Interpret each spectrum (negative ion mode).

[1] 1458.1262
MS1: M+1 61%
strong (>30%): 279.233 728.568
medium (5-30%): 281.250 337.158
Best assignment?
Likely the lipid PE O-36:2 (C41H80NO7P, [2M-H]-). This ion alone may not settle the call. Estimated probability 0.89. It comes off at 15.9 min. Energy setting: 30.
Annotated peaks: 337.158 C18H26O4P-; 279.233 C18H31O2-

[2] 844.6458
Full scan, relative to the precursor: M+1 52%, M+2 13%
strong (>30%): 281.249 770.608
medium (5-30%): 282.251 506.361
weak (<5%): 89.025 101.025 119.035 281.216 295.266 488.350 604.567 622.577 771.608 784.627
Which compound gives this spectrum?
Best ion formula, uncertain: C47H91NO9P-. It comes off at 15.9 min. Energy setting: 30.
Annotated peaks: 770.608 C44H85NO7P- (C3H6O2 lost); 506.361 C26H53NO6P-; 281.249 C18H33O2-

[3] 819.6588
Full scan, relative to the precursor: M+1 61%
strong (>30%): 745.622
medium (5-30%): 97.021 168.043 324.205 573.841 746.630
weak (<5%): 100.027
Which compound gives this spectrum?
Likely the lipid SM 38:0;O2 (C43H89N2O6P, [M+CH3COO]-). Estimated probability 0.73. It comes off at 15.9 min. Energy setting: 30.
Annotated peaks: 745.622 C42H86N2O6P- (C3H6O2 lost); 168.043 C4H11NO4P-

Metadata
Organism: Caenorhabditis elegans
Mass spectrometer: Thermo Orbitrap ID-X Tribrid
Sample metadata: method: negative mode lipidomics, C18; material: whole worms (day 1 adults); medium: NGM plates with OP50, 51 mM NaCl; time: day 1 adult; genotype: wild type; sample source: C.Elegans tissue
Dataset: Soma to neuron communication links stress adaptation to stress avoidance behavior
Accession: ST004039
